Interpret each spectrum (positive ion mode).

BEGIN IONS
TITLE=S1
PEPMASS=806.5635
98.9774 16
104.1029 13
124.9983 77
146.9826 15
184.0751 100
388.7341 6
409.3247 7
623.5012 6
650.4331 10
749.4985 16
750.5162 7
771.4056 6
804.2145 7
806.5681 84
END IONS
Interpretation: Ion C46H81NO8P+, likely [M+H]+ of C46H80NO8P; structure open. Class: Glycerophospholipids. (p = 0.82). RT = 11.4 min.
Peak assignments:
  806.5681 = precursor
  749.4985 = C42H72NO8P+•
  184.0751 = C12H10NO+
  146.9826 = C4H4O4P+
  124.9983 = C2H6O4P+

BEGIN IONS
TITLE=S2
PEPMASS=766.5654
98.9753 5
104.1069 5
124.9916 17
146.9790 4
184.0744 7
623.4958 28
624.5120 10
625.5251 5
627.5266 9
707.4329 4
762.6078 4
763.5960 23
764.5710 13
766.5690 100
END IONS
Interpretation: Best ion formula, uncertain: C44H81NO7P+. RT = 11.4 min

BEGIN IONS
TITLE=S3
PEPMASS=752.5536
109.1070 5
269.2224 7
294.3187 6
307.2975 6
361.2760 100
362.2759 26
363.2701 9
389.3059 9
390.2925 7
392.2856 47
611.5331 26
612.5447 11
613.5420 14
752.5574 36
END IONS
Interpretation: Probably PE O-38:5, C43H78NO7P, as [M+H]+. (p = 0.82). RT = 11.5 min.
Peak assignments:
  752.5574 = precursor
  612.5447 = C37H75NO3P+
  611.5331 = C41H71O3+
  361.2760 = C26H35N+•
  307.2975 = C21H39O+

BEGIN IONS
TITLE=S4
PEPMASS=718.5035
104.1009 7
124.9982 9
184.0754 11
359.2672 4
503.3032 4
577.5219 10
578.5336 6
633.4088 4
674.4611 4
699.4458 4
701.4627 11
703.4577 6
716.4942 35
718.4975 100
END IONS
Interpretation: No confident formula. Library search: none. RT = 11.6 min

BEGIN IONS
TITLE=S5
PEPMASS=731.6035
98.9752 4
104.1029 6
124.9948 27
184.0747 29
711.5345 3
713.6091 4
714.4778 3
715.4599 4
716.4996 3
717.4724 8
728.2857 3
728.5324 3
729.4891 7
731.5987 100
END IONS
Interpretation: Best ion formula, uncertain: C41H84N2O6P+. RT = 11.6 min

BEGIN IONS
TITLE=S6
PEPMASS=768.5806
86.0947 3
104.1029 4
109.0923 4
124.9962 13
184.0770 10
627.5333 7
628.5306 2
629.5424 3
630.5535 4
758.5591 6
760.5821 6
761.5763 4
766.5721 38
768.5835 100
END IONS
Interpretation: Best ion formula, uncertain: C44H83NO7P+. A better scan would help confirm this. RT = 11.6 min

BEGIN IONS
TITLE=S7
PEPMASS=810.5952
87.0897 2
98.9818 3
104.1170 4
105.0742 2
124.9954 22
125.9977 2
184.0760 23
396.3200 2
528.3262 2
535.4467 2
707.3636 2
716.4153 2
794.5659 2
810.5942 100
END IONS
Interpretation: Ion formula C46H85NO8P+; adduct and structure open. RT = 11.8 min

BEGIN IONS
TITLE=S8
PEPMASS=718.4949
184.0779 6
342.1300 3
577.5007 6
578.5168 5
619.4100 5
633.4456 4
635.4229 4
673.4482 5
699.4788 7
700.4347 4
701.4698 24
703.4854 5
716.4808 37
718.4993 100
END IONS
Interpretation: Neutral losses: NH3 to 701.4698. Ranked ion formulas (unconfirmed): C40H68N3O8+ (69% of fragment height). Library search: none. RT = 11.9 min

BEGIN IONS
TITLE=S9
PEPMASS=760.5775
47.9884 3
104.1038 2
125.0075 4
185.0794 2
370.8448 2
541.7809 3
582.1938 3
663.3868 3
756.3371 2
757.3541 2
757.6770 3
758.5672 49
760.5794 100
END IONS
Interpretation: Best ion formula, uncertain: C42H83NO8P+. RT = 12.0 min

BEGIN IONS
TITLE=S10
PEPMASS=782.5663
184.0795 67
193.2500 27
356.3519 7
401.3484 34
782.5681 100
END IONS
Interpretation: Best ion formula, uncertain: C44H81NO8P+. A better scan would help confirm this. RT = 12.0 min

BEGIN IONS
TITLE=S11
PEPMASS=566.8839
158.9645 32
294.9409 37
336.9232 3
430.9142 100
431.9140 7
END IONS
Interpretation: Reads as inorganic or metal-containing ion. (p = 0.80). RT = 12.8 min

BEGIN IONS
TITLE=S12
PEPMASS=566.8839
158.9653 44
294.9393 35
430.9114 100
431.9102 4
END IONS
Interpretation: Reads as inorganic or metal-containing ion. (p = 0.80). RT = 12.9 min

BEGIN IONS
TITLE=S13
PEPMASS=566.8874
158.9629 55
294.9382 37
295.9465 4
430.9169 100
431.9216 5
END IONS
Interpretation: Reads as inorganic or metal-containing ion. (p = 0.80). RT = 13.0 min

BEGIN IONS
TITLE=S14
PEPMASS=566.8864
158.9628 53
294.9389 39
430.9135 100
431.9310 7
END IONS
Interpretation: Reads as inorganic or metal-containing ion. (p = 0.80). RT = 13.0 min

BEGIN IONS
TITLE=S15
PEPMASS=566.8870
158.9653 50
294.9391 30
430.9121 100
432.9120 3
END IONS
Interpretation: Reads as inorganic or metal-containing ion. (p = 0.80). RT = 13.1 min

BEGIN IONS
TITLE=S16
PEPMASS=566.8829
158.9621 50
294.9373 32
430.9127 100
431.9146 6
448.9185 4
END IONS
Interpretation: Reads as inorganic or metal-containing ion. (p = 0.80). RT = 13.2 min

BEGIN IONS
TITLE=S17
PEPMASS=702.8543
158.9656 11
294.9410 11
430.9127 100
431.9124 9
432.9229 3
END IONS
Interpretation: Likely salt cluster ion: C10H10O20Na11+. (p = 0.60). RT = 13.2 min

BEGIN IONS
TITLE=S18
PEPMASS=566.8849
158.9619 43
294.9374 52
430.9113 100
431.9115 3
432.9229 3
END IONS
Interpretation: Reads as inorganic or metal-containing ion. (p = 0.80). RT = 13.3 min

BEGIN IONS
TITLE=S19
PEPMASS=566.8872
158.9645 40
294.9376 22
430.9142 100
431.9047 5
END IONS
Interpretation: Reads as inorganic or metal-containing ion. (p = 0.80). RT = 14.0 min

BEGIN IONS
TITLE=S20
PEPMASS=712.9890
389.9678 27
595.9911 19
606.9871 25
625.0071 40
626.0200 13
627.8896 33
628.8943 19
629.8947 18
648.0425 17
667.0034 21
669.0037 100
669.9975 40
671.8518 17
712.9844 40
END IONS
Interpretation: Neutral losses: CO2 to 669.0037. No confident formula. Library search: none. RT = 15.3 min

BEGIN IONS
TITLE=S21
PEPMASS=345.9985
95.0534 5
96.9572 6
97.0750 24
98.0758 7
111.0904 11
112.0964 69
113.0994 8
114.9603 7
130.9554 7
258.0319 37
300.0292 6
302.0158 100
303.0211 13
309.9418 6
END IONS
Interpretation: Fragments with one fitting formula: 111.0904 C6H11N2+, 97.0750 C5H9N2+. No confident formula. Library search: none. RT = 15.9 min

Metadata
Sample origin: Homo sapiens
Instrument: micrOTOF-Q II
Dataset: Study on the metabolomics and lipidomics approach of cells infected by SARS-CoV-2 virus
